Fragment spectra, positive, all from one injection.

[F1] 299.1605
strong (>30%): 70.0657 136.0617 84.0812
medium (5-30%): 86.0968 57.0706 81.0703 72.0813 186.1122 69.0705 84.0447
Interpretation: Fragments with one fitting formula: 86.0968 C5H12N+, 84.0812 C5H10N+, 84.0447 C4H6NO+, 81.0703 C6H9+, 72.0813 C4H10N+, 70.0657 C4H8N+, 69.0705 C5H9+, 57.0706 C4H9+. RT 100 s.

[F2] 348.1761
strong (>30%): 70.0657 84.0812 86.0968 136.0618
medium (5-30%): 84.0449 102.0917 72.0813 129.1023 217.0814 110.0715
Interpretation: C14H26N3O7+; most likely C14H25N3O7 as [M+H]+. No structure assigned. Estimated probability 0.85. RT 100 s.
Fragment ions: 70.0657 = C4H8N+; 72.0813 = C4H10N+; 84.0449 = C4H6NO+; 84.0812 = C5H10N+; 86.0968 = C5H12N+; 102.0917 = C5H12NO+; 110.0715 = C5H8N3+; 129.1023 = C6H13N2O+; 217.0814 = C8H13N2O5+
Structure candidates for C14H25N3O7 [M+H]+, most likely first: Thr-Asp-Leu, CC(C)CC(NC(=O)C(CC(=O)O)NC(=O)C(N)C(C)O)C(=O)O 0.08; Thr-Asp-Ile, CCC(C)C(NC(=O)C(CC(=O)O)NC(=O)C(N)C(C)O)C(=O)O 0.05; Ser-Glu-Leu, CC(C)CC(NC(=O)C(CCC(=O)O)NC(=O)C(N)CO)C(=O)O 0.05; none of these 0.82

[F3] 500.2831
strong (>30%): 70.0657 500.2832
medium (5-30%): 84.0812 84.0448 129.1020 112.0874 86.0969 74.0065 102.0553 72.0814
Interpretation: Fragments with one fitting formula: 112.0874 C5H10N3+, 102.0553 C4H8NO2+, 86.0969 C5H12N+, 84.0812 C5H10N+, 84.0448 C4H6NO+, 72.0814 C4H10N+, 70.0657 C4H8N+. RT 101 s.

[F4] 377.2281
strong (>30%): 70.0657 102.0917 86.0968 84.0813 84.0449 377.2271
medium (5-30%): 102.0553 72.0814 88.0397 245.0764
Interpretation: Formula candidates: C17H33N2O7+, score 0.57. Under C17H33N2O7+: assigned ions: 102.0917 C5H12NO+, 102.0553 C4H8NO2+, 88.0397 C3H6NO2+, 86.0968 C5H12N+, 84.0813 C5H10N+, 84.0449 C4H6NO+, 72.0814 C4H10N+, 70.0657 C4H8N+. RT 102 s.

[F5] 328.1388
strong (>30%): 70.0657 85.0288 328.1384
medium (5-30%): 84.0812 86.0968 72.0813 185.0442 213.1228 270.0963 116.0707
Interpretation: C15H22NO7+; most likely C15H21NO7 as [M+H]+. No structure assigned. Estimated probability 0.85. RT 104 s.
Fragment ions: 70.0657 = C4H8N+; 72.0813 = C4H10N+; 84.0812 = C5H10N+; 85.0288 = C4H5O2+; 86.0968 = C5H12N+; 116.0707 = C5H10NO2+; 185.0442 = C8H9O5+; 328.1384 = precursor
Structure candidates for C15H21NO7 [M+H]+, most likely first: O=CC(NC(Cc1ccccc1)C(=O)O)C(O)C(O)C(O)CO 0.22; O=C(O)C(Cc1ccccc1)NC1OC(CO)C(O)C(O)C1O (in silico) 0.08; none of these 0.70

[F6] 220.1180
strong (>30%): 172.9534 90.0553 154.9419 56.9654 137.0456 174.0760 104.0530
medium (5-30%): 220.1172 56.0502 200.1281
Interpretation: Composition C9H18NO5+; not identified further. Estimated probability 1.00. RT 104 s.
Fragment ions: 56.0502 = C3H6N+; 90.0553 = C3H8NO2+; 137.0456 = C4H9O5+ loss of C5H9N; 174.0760 = C7H12NO4+ loss of C2H6O; 220.1172 = precursor

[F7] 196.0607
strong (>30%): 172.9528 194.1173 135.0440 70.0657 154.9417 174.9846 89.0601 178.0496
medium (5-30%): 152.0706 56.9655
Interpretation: Precursor loses H2O to 178.0496, CO2 to 152.0706. Fragments with one fitting formula: 70.0657 C4H8N+. RT 104 s.

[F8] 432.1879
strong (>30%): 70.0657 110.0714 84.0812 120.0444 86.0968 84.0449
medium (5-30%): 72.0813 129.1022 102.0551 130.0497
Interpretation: Formula candidates: C20H26N5O6+, score 0.11. Fragments with one fitting formula: 130.0497 C5H8NO3+, 110.0714 C5H8N3+, 102.0551 C4H8NO2+, 86.0968 C5H12N+, 84.0812 C5H10N+, 84.0449 C4H6NO+, 72.0813 C4H10N+, 70.0657 C4H8N+. RT 105 s.

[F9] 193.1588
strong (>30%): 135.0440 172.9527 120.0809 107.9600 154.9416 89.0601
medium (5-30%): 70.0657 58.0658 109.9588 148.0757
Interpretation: Fragments with one fitting formula: 120.0809 C8H10N+. RT 107 s.

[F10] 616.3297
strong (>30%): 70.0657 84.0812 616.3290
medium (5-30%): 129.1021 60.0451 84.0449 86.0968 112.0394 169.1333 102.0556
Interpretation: C26H46N7O10+; most likely C26H45N7O10 as [M+H]+. No structure assigned. Estimated probability 0.89. RT 109 s.
Fragment ions: 60.0451 = C2H6NO+; 70.0657 = C4H8N+; 84.0449 = C4H6NO+; 84.0812 = C5H10N+; 86.0968 = C5H12N+; 102.0556 = C4H8NO2+; 112.0394 = C5H6NO2+; 129.1021 = C6H13N2O+; 169.1333 = C9H17N2O+; 616.3290 = precursor
Structure candidates for C26H45N7O10 [M+H]+, most likely first: CC(=O)NC(CO)C(=O)NCC(=O)NC(CO)C(=O)N1CCCC1C(=O)NC(C(=O)NC(CCCCN)C(=O)O)C(C)C (in silico) 0.20; none of these 0.80

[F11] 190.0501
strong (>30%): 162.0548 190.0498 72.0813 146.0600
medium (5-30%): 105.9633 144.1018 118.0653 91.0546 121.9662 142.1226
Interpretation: C10H8NO3+; most likely C10H7NO3 as [M+H]+. No structure assigned. Estimated probability 0.88. RT 110 s.
Fragment ions: 91.0546 = C7H7+ loss of C3HNO3; 118.0653 = C8H8N+ loss of C2O3; 146.0600 = C9H8NO+ loss of CO2; 162.0548 = C9H8NO2+ loss of CO; 190.0498 = precursor
Structure candidates for C10H7NO3 [M+H]+, most likely first: Kynurenic acid, O=C(O)c1cc(=O)c2ccccc2[nH]1 0.37; 8-hydroxy-2-quinolinecarboxylic acid, O=C(O)c1ccc2cccc(O)c2n1 0.08; none of these 0.55

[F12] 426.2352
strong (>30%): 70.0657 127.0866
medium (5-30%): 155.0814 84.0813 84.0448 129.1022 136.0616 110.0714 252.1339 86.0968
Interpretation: Tentative composition C19H32N5O6+. Estimated probability 0.67. RT 111 s.
Fragment ions: 70.0657 = C4H8N+; 84.0448 = C4H6NO+; 84.0813 = C5H10N+; 86.0968 = C5H12N+; 110.0714 = C5H8N3+; 127.0866 = C6H11N2O+; 129.1022 = C6H13N2O+; 155.0814 = C7H11N2O2+; 252.1339 = C12H18N3O3+
Structure candidates for C19H31N5O6 [M+H]+, most likely first: CC(C)C(NC(=O)C1CCCN1C(=O)C1CCCN1C(=O)CN)C(=O)NCC(=O)O (in silico) 0.19; none of these 0.81

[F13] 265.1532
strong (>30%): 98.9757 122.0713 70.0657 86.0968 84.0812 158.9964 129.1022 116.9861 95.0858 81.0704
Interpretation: Fragments with one fitting formula: 95.0858 C7H11+, 86.0968 C5H12N+, 84.0812 C5H10N+, 81.0704 C6H9+, 70.0657 C4H8N+. RT 112 s.

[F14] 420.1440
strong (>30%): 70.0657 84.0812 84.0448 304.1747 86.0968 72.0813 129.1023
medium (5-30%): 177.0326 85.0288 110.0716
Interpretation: Fragments with one fitting formula: 110.0716 C5H8N3+, 86.0968 C5H12N+, 85.0288 C4H5O2+, 84.0812 C5H10N+, 84.0448 C4H6NO+, 72.0813 C4H10N+, 70.0657 C4H8N+. RT 114 s.

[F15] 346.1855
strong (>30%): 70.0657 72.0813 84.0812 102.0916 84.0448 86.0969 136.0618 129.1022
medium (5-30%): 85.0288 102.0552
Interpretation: Fragments with one fitting formula: 102.0916 C5H12NO+, 102.0552 C4H8NO2+, 86.0969 C5H12N+, 85.0288 C4H5O2+, 84.0812 C5H10N+, 84.0448 C4H6NO+, 72.0813 C4H10N+, 70.0657 C4H8N+. RT 114 s.

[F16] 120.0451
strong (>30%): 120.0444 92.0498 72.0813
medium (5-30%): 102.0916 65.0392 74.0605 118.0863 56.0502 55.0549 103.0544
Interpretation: Precursor loses CO to 92.0498. Fragments with one fitting formula: 92.0498 C6H6N+, 65.0392 C5H5+, 56.0502 C3H6N+, 55.0549 C4H7+. RT 129 s.

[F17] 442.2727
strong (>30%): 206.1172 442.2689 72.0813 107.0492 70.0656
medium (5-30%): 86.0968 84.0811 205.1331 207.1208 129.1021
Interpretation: Formula candidates: C22H40N3O4S+, score 0.86. Top candidate: [M+H]+ of C22H39N3O4S. Under C22H40N3O4S+: fragment formulas: 206.1172 C12H16NO2+, 205.1331 C12H17N2O+, 129.1021 C6H13N2O+, 107.0492 C7H7O+, 86.0968 C5H12N+, 84.0811 C5H10N+, 72.0813 C4H10N+, 70.0656 C4H8N+. RT 136 s.

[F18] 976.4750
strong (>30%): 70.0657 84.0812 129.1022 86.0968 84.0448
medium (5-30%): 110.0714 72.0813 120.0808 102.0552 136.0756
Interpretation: Fragments with one fitting formula: 120.0808 C8H10N+, 110.0714 C5H8N3+, 102.0552 C4H8NO2+, 86.0968 C5H12N+, 84.0812 C5H10N+, 84.0448 C4H6NO+, 72.0813 C4H10N+, 70.0657 C4H8N+. RT 140 s.

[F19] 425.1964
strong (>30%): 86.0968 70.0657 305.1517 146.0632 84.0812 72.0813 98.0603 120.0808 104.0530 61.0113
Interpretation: Fragments with one fitting formula: 120.0808 C8H10N+, 98.0603 C5H8NO+, 86.0968 C5H12N+, 84.0812 C5H10N+, 72.0813 C4H10N+, 70.0657 C4H8N+. RT 140 s.

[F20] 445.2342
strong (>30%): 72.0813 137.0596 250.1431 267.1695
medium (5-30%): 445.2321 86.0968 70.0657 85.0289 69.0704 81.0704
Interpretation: Fragments with one fitting formula: 86.0968 C5H12N+, 85.0289 C4H5O2+, 81.0704 C6H9+, 72.0813 C4H10N+, 70.0657 C4H8N+, 69.0704 C5H9+. RT 147 s.

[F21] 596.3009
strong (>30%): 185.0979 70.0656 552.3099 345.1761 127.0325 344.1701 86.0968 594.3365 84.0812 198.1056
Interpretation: Fragments with one fitting formula: 86.0968 C5H12N+, 84.0812 C5H10N+, 70.0656 C4H8N+. RT 148 s.

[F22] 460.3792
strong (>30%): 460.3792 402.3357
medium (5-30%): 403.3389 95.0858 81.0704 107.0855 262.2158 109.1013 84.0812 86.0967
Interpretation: Tentative composition C29H50NO3+. Estimated probability 0.56. RT 148 s.
Fragment ions: 81.0704 = C6H9+; 84.0812 = C5H10N+; 86.0967 = C5H12N+; 95.0858 = C7H11+; 107.0855 = C8H11+; 109.1013 = C8H13+; 402.3357 = C26H44NO2+ loss of C3H6O; 460.3792 = precursor

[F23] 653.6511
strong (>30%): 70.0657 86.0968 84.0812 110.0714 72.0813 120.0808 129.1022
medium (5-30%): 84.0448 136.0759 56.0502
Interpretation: Fragments with one fitting formula: 136.0759 C8H10NO+, 120.0808 C8H10N+, 110.0714 C5H8N3+, 86.0968 C5H12N+, 84.0812 C5H10N+, 84.0448 C4H6NO+, 72.0813 C4H10N+, 70.0657 C4H8N+, 56.0502 C3H6N+. RT 148 s.

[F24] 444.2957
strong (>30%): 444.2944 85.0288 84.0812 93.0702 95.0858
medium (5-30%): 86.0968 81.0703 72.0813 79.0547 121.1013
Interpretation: Formula candidates: C23H42NO7+, score 0.72. Under C23H42NO7+: peaks explained: 121.1013 C9H13+, 95.0858 C7H11+, 93.0702 C7H9+, 85.0288 C4H5O2+, 81.0703 C6H9+, 79.0547 C6H7+. RT 150 s.

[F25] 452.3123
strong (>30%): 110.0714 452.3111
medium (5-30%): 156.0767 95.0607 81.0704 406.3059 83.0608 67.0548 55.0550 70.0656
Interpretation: C24H42N3O5+; most likely C24H41N3O5 as [M+H]+. No structure assigned. Likely class: Carboxylic acids and derivatives. Estimated probability 0.87. RT 150 s.
Fragment ions: 55.0550 = C4H7+; 67.0548 = C5H7+; 70.0656 = C4H8N+; 81.0704 = C6H9+; 83.0608 = C4H7N2+; 95.0607 = C5H7N2+; 110.0714 = C5H8N3+; 156.0767 = C6H10N3O2+; 406.3059 = C23H40N3O3+ loss of CH2O2; 452.3111 = precursor
Structure candidates for C24H41N3O5 [M+H]+, most likely first: O=C(O)CCCCCCCCCCCCCCCCC(=O)NC(Cc1cnc[nH]1)C(=O)O (in silico) 0.09; O=C(CCCCCCCC1OC1CCCCCCCCO)NC(Cc1cnc[nH]1)C(=O)O (in silico) 0.05; none of these 0.86

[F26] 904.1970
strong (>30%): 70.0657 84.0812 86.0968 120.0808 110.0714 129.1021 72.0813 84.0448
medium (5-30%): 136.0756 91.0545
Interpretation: Fragments with one fitting formula: 120.0808 C8H10N+, 110.0714 C5H8N3+, 91.0545 C7H7+, 86.0968 C5H12N+, 84.0812 C5H10N+, 84.0448 C4H6NO+, 72.0813 C4H10N+, 70.0657 C4H8N+. RT 151 s.

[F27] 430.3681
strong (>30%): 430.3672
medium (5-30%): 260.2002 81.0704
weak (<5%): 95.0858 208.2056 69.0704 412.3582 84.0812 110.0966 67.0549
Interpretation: Precursor loses H2O to 412.3582. Fragments with one fitting formula: 110.0966 C7H12N+, 95.0858 C7H11+, 84.0812 C5H10N+, 81.0704 C6H9+, 69.0704 C5H9+, 67.0549 C5H7+. RT 151 s.

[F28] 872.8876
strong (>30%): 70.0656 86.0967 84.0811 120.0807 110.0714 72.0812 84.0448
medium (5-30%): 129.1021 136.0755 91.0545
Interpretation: Fragments with one fitting formula: 120.0807 C8H10N+, 110.0714 C5H8N3+, 91.0545 C7H7+, 86.0967 C5H12N+, 84.0811 C5H10N+, 84.0448 C4H6NO+, 72.0812 C4H10N+, 70.0656 C4H8N+. RT 153 s.

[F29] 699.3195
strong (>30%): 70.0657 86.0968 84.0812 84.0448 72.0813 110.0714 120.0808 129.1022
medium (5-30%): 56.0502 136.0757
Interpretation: Fragments with one fitting formula: 120.0808 C8H10N+, 110.0714 C5H8N3+, 86.0968 C5H12N+, 84.0812 C5H10N+, 84.0448 C4H6NO+, 72.0813 C4H10N+, 70.0657 C4H8N+, 56.0502 C3H6N+. RT 154 s.

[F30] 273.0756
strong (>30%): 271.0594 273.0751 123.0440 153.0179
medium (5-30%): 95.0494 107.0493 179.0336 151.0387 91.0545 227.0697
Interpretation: C15H13O5+; most likely C15H12O5 as [M+H]+. No structure assigned. Likely class: Isoflavonoids. Estimated probability 0.98. RT 154 s.
Fragment ions: 91.0545 = C7H7+; 95.0494 = C6H7O+; 107.0493 = C7H7O+; 123.0440 = C7H7O2+; 151.0387 = C8H7O3+; 153.0179 = C7H5O4+; 179.0336 = C9H7O4+ loss of C6H6O; 227.0697 = C14H11O3+ loss of CH2O2; 273.0751 = precursor
Structure candidates for C15H12O5 [M+H]+, most likely first: BIDD:ER0071, O=C1c2c(O)cc(O)cc2OCC1c1ccc(O)cc1 0.13; 6-Hydroxydihydrodaidzein, O=C1c2cc(O)c(O)cc2OCC1c1ccc(O)cc1 0.10; 8-Hydroxydihydrodaidzein, O=C1c2ccc(O)c(O)c2OCC1c1ccc(O)cc1 0.04; O=C1c2ccc(O)c(O)c2OC1Cc1ccc(O)cc1 0.04; none of these 0.69

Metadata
Species: Mus musculus
MS platform: Q Exactive Plus
Sample: health: acute Chagas disease; time: 17 days after infection; method: C8 column, positive mode, Q Exactive Plus; material: liver; treatment: infected, vehicle (water); strain: C3H/HeJ
Project: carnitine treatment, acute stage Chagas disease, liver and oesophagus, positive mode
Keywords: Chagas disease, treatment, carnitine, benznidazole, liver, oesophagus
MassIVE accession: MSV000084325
